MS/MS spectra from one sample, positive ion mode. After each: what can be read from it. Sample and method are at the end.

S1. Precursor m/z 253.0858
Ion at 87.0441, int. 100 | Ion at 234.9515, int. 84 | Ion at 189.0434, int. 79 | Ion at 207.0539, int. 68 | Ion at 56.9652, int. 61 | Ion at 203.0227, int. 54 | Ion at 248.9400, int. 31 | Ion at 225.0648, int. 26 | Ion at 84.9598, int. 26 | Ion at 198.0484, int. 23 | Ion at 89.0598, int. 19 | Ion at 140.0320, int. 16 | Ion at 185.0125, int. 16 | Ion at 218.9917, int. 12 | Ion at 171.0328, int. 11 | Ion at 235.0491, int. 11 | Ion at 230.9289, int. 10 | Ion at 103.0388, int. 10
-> Reads as calcium adduct ion (CaC10H17N2O3+). Estimated probability 0.61. It comes off at 1.7 min.

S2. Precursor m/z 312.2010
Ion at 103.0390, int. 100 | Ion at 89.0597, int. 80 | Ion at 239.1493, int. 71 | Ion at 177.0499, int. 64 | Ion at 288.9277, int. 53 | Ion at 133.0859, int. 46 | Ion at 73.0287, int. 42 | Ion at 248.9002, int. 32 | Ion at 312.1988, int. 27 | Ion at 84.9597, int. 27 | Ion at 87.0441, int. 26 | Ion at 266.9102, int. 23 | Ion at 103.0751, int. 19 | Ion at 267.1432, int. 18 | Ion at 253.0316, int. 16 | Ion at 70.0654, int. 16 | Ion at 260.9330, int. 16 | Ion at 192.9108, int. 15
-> C13H30NO7+; most likely C13H26O7 as [M+NH4]+. No structure assigned. A better scan would help confirm this. Estimated probability 0.83. It comes off at 1.7 min.
Peaks: 312.1988 C13H30NO7+ (precursor); 267.1432 C11H23O7+ loss of C2H7N; 239.1493 C10H23O6+ loss of C3H7NO; 103.0751 C5H11O2+; 103.0390 C4H7O3+; 89.0597 C4H9O2+; 87.0441 C4H7O2+; 73.0287 C3H5O2+
Chance of each structure for C13H26O7 [M+NH4]+: CC(=O)COCCOCCOCCOCCOCCO: 19%; none of these: 81%

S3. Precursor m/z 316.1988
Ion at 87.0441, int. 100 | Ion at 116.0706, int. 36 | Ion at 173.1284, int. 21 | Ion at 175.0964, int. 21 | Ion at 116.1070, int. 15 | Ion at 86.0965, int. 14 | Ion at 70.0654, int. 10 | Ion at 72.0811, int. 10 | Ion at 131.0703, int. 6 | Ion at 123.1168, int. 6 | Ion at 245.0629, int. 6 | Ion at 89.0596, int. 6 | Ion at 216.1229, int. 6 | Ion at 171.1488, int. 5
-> By mass alone: 173.1284 C8H17N2O2+, 123.1168 C9H15+, 116.1070 C6H14NO+, 116.0706 C5H10NO2+, 89.0596 C4H9O2+, 87.0441 C4H7O2+, 86.0965 C5H12N+, 72.0811 C4H10N+, 70.0654 C4H8N+. It comes off at 1.7 min.

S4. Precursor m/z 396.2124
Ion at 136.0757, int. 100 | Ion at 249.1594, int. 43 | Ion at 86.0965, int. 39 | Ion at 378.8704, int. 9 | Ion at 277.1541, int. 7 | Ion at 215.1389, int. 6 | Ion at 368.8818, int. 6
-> [M+H]+ of C19H29N3O6; a weak lead is Tyr-Leu-Thr, CC(C)CC(NC(=O)C(N)Cc1ccc(O)cc1)C(=O)NC(C(=O)O)C(C)O or something close to it. Estimated probability 0.52. It comes off at 1.7 min.
Peaks: 277.1541 C15H21N2O3+; 249.1594 C14H21N2O2+; 215.1389 C10H19N2O3+; 136.0757 C8H10NO+; 86.0965 C5H12N+

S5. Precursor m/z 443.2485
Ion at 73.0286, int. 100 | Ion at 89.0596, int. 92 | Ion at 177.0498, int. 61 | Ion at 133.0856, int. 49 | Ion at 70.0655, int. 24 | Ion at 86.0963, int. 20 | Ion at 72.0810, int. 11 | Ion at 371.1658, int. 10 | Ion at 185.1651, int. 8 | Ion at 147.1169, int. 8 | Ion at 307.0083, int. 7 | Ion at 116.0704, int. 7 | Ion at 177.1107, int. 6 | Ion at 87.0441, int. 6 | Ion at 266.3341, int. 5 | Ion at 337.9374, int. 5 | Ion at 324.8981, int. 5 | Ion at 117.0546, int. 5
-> C20H35N4O7+; most likely C20H34N4O7 as [M+H]+. No structure assigned. A better scan would help confirm this. Estimated probability 0.90. It comes off at 1.7 min.
Peaks: 185.1651 C10H21N2O+; 177.0498 C5H9N2O5+; 147.1169 C11H15+; 117.0546 C5H9O3+; 116.0704 C5H10NO2+; 89.0596 C4H9O2+; 87.0441 C4H7O2+; 86.0963 C5H12N+; 73.0286 C3H5O2+; 72.0810 C4H10N+; 70.0655 C4H8N+

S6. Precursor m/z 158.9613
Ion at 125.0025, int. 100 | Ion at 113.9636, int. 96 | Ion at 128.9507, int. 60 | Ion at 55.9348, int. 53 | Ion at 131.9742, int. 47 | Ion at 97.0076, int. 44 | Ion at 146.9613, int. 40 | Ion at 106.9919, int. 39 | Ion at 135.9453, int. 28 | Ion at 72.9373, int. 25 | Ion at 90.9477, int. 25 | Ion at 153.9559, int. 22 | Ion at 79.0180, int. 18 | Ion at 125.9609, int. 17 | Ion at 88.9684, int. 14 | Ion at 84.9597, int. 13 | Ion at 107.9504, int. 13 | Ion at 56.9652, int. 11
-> Likely inorganic or metal-containing ion. Estimated probability 0.80. It comes off at 1.7 min.

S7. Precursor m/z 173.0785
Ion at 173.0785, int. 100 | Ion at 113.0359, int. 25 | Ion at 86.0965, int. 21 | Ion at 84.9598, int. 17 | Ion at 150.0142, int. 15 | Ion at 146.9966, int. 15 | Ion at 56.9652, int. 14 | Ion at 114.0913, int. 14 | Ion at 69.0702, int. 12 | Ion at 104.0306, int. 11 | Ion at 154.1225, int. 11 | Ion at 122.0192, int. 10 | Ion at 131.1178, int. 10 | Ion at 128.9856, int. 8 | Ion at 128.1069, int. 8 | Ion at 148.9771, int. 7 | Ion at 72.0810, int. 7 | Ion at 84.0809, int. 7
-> Unknown. It comes off at 1.7 min.

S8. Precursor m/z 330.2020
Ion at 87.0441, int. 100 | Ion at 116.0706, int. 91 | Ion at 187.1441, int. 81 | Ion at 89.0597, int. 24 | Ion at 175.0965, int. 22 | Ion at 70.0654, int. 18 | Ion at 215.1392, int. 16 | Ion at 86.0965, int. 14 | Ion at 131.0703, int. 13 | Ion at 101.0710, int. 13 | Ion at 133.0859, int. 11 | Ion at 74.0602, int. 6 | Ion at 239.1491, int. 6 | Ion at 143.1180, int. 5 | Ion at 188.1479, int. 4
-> [M+H]+ of C15H27N3O5; a weak lead is Thr-Ile-Pro, CCC(C)C(NC(=O)C(N)C(C)O)C(=O)N1CCCC1C(=O)O or something close to it. Likely class: Carboxylic acids and derivatives. Estimated probability 0.51. It comes off at 1.8 min.
Peaks: 215.1392 C10H19N2O3+; 187.1441 C9H19N2O2+; 175.0965 C8H15O4+; 143.1180 C7H15N2O+; 131.0703 C6H11O3+; 116.0706 C5H10NO2+; 101.0710 C4H9N2O+; 89.0597 C4H9O2+; 87.0441 C4H7O2+; 86.0965 C5H12N+; 74.0602 C3H8NO+; 70.0654 C4H8N+

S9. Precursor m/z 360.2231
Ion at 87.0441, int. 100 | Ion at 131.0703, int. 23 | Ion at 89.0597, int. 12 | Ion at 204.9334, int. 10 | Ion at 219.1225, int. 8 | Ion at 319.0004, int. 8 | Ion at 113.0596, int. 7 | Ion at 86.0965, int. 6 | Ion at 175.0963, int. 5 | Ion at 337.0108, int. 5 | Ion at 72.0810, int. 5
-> By mass alone: 131.0703 C6H11O3+, 113.0596 C6H9O2+, 89.0597 C4H9O2+, 87.0441 C4H7O2+, 86.0965 C5H12N+. It comes off at 1.8 min.

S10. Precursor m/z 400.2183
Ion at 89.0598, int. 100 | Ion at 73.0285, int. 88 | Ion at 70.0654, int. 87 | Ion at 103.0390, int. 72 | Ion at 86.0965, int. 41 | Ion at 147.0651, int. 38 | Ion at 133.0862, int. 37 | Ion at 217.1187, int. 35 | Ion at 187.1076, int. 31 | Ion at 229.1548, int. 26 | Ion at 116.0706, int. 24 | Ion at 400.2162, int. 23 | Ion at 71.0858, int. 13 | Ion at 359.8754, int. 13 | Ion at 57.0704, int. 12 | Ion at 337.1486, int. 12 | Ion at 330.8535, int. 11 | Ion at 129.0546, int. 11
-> Best ion formula, uncertain: C16H34NO10+. Likely class: Carboxylic acids and derivatives. A better scan would help confirm this. Estimated probability 0.87. It comes off at 1.8 min.
Peaks: 400.2162 C16H34NO10+ (precursor); 337.1486 C14H25O9+ loss of C2H9NO; 147.0651 C6H11O4+; 129.0546 C6H9O3+; 103.0390 C4H7O3+; 89.0598 C4H9O2+; 73.0285 C3H5O2+; 71.0858 C5H11+; 57.0704 C4H9+

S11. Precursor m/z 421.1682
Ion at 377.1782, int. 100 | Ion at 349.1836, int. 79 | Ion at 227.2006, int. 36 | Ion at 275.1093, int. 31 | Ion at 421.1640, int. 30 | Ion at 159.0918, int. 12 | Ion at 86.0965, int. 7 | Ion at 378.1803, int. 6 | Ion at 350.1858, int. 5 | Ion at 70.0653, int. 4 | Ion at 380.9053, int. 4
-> C16H30NaO11+; most likely C16H30O11 as [M+Na]+. No structure assigned. Estimated probability 0.76. It comes off at 1.8 min.
Peaks: 421.1640 C16H30NaO11+ (precursor); 377.1782 C15H30NaO9+ loss of CO2; 349.1836 C14H30NaO8+ loss of C2O3; 275.1093 C10H20NaO7+
Chance of each structure for C16H30O11 [M+Na]+: O=C(O)C(=O)OCCOCCOCCOCCOCCOCCOCCO (in silico): 20%; none of these: 80%

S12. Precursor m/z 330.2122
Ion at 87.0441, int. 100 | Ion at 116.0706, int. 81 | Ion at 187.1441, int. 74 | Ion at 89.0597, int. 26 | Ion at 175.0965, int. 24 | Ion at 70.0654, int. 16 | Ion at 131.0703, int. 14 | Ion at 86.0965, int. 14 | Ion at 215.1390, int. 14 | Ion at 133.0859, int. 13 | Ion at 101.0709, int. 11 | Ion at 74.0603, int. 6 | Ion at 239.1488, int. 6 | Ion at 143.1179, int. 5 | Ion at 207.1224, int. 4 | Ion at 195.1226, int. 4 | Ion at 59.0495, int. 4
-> Best ion formula, uncertain: C13H32NO8+. This ion alone may not settle the call. Estimated probability 0.83. It comes off at 1.8 min.
Peaks: 239.1488 C10H23O6+ loss of C3H9NO2; 195.1226 C8H19O5+; 175.0965 C8H15O4+; 131.0703 C6H11O3+; 116.0706 C5H10NO2+; 89.0597 C4H9O2+; 87.0441 C4H7O2+; 86.0965 C5H12N+; 74.0603 C3H8NO+; 70.0654 C4H8N+; 59.0495 C3H7O+

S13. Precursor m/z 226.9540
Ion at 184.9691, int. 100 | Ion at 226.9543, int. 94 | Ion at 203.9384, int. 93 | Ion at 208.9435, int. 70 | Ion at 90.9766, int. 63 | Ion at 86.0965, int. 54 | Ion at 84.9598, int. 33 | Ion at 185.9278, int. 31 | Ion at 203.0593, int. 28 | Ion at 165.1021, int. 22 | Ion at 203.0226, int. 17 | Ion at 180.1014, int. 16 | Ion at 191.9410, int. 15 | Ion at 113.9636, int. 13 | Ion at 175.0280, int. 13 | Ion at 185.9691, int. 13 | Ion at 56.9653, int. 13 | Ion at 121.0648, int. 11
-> Likely inorganic or metal-containing ion. Estimated probability 0.80. It comes off at 1.8 min.

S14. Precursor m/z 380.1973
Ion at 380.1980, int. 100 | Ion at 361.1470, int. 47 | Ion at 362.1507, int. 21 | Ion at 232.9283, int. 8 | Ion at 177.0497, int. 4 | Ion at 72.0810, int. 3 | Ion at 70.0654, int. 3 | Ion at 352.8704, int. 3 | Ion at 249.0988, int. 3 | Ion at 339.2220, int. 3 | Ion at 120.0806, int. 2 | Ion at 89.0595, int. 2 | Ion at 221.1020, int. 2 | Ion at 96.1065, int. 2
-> By mass alone: 120.0806 C8H10N+, 89.0595 C4H9O2+, 72.0810 C4H10N+, 70.0654 C4H8N+. It comes off at 1.8 min.

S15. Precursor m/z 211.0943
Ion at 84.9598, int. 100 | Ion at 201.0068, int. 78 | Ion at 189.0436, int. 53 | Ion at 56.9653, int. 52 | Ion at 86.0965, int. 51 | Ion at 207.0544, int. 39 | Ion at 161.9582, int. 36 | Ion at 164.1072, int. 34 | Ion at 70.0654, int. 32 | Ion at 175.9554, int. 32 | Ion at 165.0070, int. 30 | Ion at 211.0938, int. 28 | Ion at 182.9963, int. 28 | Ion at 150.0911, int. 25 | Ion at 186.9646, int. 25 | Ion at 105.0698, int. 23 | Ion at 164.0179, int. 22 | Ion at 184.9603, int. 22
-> By mass alone: 70.0654 C4H8N+. Possible markers: 70.0654 (proline immonium). It comes off at 1.8 min.

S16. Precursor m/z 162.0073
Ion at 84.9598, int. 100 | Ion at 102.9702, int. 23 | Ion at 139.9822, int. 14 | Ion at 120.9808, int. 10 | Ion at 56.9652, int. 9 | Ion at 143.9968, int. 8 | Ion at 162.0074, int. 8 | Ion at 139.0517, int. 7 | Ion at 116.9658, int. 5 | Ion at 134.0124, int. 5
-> Likely metal adduct ion. Estimated probability 0.64. It comes off at 1.8 min.

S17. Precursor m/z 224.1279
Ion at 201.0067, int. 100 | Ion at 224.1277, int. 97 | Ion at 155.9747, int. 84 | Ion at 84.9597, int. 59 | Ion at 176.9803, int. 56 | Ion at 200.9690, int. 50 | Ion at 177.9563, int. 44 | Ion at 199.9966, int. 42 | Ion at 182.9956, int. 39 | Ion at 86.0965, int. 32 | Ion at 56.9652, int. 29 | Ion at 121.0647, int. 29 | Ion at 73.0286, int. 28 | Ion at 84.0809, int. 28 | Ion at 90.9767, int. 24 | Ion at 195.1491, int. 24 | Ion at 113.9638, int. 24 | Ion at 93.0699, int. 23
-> Ion formula C12H18NO3+; adduct and structure open. A better scan would help confirm this. Some main peaks are unassigned, so the spectrum may be mixed. It comes off at 1.8 min.

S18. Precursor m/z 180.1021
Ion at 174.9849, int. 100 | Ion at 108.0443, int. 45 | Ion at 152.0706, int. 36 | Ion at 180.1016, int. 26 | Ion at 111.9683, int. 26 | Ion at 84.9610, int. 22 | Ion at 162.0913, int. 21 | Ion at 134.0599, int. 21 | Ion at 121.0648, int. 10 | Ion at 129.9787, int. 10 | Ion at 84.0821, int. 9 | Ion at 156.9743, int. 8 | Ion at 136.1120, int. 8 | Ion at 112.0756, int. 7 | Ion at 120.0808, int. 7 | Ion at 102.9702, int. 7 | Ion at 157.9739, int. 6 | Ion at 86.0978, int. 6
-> C10H14NO2+; most likely C10H13NO2 as [M+H]+. No structure assigned. It comes off at 1.8 min.

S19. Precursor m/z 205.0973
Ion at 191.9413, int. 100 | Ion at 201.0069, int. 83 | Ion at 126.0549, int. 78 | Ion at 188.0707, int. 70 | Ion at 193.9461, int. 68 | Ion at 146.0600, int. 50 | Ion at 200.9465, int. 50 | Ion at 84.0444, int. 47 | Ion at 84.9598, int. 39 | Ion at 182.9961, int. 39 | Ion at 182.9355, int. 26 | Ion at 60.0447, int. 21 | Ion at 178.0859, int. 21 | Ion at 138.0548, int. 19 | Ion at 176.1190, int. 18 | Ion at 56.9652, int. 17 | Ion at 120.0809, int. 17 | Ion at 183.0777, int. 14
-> Ion formula C11H13N2O2+; adduct and structure open. Some main peaks are unassigned, so the spectrum may be mixed. It comes off at 1.8 min.

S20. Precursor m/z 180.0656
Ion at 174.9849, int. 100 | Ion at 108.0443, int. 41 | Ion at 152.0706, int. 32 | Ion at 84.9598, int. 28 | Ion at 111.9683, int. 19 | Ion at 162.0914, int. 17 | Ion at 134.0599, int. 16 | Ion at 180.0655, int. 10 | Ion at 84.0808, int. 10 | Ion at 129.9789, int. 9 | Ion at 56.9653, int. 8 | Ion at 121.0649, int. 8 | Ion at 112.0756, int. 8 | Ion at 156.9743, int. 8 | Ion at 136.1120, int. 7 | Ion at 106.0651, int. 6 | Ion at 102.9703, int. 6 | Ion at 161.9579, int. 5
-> Best ion formula, uncertain: C9H10NO3+. Some main peaks are unassigned, so the spectrum may be mixed. It comes off at 1.8 min.

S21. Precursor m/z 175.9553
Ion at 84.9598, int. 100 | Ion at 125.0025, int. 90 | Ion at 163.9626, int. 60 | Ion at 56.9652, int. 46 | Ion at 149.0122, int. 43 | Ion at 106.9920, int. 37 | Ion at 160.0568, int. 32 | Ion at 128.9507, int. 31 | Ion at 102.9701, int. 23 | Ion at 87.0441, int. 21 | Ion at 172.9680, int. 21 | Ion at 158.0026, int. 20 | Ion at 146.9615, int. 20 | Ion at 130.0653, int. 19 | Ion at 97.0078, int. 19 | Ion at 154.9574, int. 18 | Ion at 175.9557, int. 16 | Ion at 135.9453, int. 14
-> Unknown. It comes off at 1.8 min.

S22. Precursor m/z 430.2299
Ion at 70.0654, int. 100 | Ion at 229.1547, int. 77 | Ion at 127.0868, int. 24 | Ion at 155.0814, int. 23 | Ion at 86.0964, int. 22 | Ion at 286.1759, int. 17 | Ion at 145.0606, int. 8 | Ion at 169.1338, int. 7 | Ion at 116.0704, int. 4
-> C18H32N5O7+; most likely C18H31N5O7 as [M+H]+. No structure assigned. Estimated probability 0.77. It comes off at 1.8 min.
Peaks: 286.1759 C13H24N3O4+; 229.1547 C11H21N2O3+; 169.1338 C9H17N2O+; 155.0814 C7H11N2O2+; 145.0606 C5H9N2O3+; 127.0868 C6H11N2O+; 116.0704 C5H10NO2+; 86.0964 C5H12N+; 70.0654 C4H8N+

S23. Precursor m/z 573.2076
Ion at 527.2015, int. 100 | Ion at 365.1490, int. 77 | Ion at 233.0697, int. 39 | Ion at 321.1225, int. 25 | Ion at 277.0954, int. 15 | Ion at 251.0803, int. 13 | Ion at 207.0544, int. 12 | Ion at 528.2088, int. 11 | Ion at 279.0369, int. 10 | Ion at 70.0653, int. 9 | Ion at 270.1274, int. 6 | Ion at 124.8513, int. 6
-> Losses from the precursor: CH2O2 to 527.2015. By mass alone: 70.0653 C4H8N+. It comes off at 1.8 min.

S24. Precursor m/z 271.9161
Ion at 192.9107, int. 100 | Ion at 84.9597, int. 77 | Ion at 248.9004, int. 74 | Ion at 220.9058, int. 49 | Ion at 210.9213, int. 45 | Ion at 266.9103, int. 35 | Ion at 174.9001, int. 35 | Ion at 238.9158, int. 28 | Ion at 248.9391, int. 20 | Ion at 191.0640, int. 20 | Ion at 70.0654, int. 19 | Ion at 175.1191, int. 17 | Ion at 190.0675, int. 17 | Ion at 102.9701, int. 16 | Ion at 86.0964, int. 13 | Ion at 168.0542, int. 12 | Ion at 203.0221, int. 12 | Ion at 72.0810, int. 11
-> Likely inorganic or metal-containing ion. Estimated probability 0.80. It comes off at 1.8 min.

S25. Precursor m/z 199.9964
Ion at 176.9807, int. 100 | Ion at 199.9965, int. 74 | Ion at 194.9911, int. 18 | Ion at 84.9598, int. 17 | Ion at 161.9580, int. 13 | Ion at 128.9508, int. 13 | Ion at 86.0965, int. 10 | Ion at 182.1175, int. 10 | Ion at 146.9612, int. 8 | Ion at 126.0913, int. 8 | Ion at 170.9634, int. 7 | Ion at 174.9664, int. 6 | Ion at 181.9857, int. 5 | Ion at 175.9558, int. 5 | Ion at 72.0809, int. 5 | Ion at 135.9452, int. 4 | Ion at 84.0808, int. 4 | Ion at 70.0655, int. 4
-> Likely inorganic or metal-containing ion. Estimated probability 0.80. It comes off at 1.9 min.

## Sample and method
Source: Homo sapiens
Mass spectrometer: Q Exactive
Study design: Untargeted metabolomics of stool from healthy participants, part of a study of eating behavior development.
Material: stool
Extract: ethanol-water (9:1)
Clinical group: healthy
Method: C18 RP-UHPLC, Q Exactive, positive mode
Study: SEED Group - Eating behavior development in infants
